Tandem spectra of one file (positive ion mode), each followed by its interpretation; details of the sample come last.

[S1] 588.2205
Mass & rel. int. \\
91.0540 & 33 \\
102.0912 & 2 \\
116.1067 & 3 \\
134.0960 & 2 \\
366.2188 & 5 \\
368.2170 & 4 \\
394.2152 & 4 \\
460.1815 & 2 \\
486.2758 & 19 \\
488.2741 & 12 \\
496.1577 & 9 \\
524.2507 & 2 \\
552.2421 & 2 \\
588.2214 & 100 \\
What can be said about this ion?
Small ions: 134.0960 C9H12N+, 116.1067 C6H14NO+, 102.0912 C5H12NO+, 91.0540 C7H7+. RT = 288 s

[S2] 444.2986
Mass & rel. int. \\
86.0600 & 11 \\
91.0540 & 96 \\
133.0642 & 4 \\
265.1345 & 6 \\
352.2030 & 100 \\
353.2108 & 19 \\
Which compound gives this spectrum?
Small ions: 91.0540 C7H7+, 86.0600 C4H8NO+. RT = 296 s

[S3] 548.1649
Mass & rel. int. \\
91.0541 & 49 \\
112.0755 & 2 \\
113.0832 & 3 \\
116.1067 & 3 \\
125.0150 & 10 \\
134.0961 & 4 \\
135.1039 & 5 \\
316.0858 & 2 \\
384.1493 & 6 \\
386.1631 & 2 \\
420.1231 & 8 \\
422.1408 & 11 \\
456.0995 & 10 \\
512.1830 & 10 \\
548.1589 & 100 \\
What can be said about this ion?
Small ions: 134.0961 C9H12N+, 116.1067 C6H14NO+, 91.0541 C7H7+. RT = 306 s

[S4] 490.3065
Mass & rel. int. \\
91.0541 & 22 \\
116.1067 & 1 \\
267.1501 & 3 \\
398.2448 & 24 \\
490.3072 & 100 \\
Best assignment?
Small ions: 116.1067 C6H14NO+, 91.0541 C7H7+. Formula candidates: C28H45NO4P+ 0.42. RT = 306 s

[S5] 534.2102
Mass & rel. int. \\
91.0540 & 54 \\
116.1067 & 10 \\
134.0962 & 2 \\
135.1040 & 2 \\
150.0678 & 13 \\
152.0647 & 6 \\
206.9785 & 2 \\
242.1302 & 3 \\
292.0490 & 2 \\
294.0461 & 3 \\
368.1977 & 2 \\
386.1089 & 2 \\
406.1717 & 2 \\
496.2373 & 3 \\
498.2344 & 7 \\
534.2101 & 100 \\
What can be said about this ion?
Neutral losses: HCl to 498.2344. Small ions: 116.1067 C6H14NO+, 91.0540 C7H7+. Formula candidates: C22H36N3O10S+ 0.14. RT = 305 s

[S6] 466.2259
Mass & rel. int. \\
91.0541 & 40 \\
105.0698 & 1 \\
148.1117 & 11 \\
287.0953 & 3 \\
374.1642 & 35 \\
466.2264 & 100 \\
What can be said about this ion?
Small ions: 148.1117 C10H14N+, 91.0541 C7H7+. Formula candidates: C20H36NO11+ 0.41. RT = 305 s

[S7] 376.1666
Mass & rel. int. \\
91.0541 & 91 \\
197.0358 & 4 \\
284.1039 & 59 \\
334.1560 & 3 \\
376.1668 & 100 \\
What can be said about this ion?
Small ions: 91.0541 C7H7+. Formula candidates: C21H27ClNO3+ 0.18. RT = 188 s

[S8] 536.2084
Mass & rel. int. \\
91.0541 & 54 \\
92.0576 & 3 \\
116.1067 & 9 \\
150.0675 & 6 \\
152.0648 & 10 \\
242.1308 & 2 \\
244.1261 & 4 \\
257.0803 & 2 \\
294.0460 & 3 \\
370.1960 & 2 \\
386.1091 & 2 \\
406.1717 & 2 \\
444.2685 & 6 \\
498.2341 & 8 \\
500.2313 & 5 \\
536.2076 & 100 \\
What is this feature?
Small ions: 116.1067 C6H14NO+, 91.0541 C7H7+. RT = 305 s

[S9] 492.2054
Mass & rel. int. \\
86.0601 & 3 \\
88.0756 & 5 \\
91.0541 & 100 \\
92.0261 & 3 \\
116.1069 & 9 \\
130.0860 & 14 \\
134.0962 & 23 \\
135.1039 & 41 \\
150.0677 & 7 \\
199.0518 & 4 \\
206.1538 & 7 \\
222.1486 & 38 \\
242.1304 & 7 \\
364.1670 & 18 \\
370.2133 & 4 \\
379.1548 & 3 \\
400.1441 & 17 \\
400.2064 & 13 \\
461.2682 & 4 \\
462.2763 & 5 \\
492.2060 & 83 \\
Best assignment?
Small ions: 134.0962 C9H12N+, 130.0860 C6H12NO2+, 116.1069 C6H14NO+, 91.0541 C7H7+. RT = 282 s

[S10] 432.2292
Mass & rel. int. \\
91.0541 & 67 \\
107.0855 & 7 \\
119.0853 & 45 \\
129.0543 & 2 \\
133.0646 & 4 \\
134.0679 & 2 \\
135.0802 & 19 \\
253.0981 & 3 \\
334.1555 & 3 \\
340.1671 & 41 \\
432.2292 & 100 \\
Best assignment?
Small ions: 135.0802 C9H11O+, 119.0853 C9H11+, 107.0855 C8H11+, 91.0541 C7H7+. Formula candidates: C24H35NO4P+ 0.14. RT = 254 s

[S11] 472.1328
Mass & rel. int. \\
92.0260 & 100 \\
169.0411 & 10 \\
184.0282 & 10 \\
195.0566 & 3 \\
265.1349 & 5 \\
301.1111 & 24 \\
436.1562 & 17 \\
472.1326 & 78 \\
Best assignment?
Neutral losses: HCl to 436.1562. Formula candidates: C25H27ClNO4S+ 0.16. RT = 282 s

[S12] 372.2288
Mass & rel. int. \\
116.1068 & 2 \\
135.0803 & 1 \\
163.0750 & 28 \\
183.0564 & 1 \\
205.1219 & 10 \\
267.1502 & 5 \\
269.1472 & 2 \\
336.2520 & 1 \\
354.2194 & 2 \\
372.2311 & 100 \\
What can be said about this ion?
Formula candidates: C19H35NO4P+ 0.52. If right, neutral C19H34NO4P, [M+H]+. Assuming C19H35NO4P+: fragment formulas: 354.2194 C19H33NO3P+, 135.0803 C9H11O+, 116.1068 C6H14NO+. RT = 274 s

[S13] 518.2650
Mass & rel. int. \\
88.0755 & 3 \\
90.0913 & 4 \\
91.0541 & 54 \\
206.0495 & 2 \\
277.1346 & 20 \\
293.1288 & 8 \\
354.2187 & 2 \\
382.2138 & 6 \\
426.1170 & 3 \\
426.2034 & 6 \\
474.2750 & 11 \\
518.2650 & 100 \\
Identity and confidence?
Neutral losses: CO2 to 474.2750. Small ions: 91.0541 C7H7+, 90.0913 C4H12NO+, 88.0755 C4H10NO+. Formula candidates: C28H41NO6P+ 0.44. RT = 261 s

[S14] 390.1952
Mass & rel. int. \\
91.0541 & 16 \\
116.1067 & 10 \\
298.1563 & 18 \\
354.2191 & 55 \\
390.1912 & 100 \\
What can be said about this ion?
Neutral losses: HCl to 354.2191. Small ions: 116.1067 C6H14NO+, 91.0541 C7H7+. RT = 262 s

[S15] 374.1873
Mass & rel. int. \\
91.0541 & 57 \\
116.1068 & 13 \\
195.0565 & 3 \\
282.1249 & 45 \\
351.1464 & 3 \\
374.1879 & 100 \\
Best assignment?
Formula candidates: C21H29NO3P+ 0.53. If right, neutral C21H28NO3P, [M+H]+. Assuming C21H29NO3P+: main product ions: 282.1249 C14H21NO3P+, 91.0541 C7H7+. RT = 245 s

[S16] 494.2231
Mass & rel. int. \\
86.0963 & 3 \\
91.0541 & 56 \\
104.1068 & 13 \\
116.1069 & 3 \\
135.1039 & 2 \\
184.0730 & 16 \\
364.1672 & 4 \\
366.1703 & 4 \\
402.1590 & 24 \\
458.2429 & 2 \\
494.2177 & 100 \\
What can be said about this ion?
Small ions: 116.1069 C6H14NO+, 104.1068 C5H14NO+, 91.0541 C7H7+, 86.0963 C5H12N+. RT = 281 s

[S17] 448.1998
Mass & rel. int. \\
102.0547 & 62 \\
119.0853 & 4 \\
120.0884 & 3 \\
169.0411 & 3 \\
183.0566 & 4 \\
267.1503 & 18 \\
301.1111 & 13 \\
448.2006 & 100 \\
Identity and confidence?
Small ions: 119.0853 C9H11+, 102.0547 C4H8NO2+. RT = 275 s

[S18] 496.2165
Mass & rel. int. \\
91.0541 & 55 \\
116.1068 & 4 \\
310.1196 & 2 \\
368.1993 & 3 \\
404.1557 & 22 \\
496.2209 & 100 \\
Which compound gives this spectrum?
Small ions: 116.1068 C6H14NO+, 91.0541 C7H7+. RT = 272 s

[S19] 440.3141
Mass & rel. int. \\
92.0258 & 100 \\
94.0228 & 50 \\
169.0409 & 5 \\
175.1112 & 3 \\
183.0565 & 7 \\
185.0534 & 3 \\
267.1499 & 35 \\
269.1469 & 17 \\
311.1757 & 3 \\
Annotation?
Ion formula probably C28H42NO3+. RT = 283 s

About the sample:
Organism: Homo sapiens
MS platform: Q Exactive
Preparation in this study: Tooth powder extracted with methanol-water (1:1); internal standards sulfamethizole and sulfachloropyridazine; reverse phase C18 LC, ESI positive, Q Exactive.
Material: tooth powder
Extract: methanol-water (1:1)
Clinical group: no disease reported
Method: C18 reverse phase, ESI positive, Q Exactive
Project: phase2 1000 teeth
Keywords: Teeth, Stains
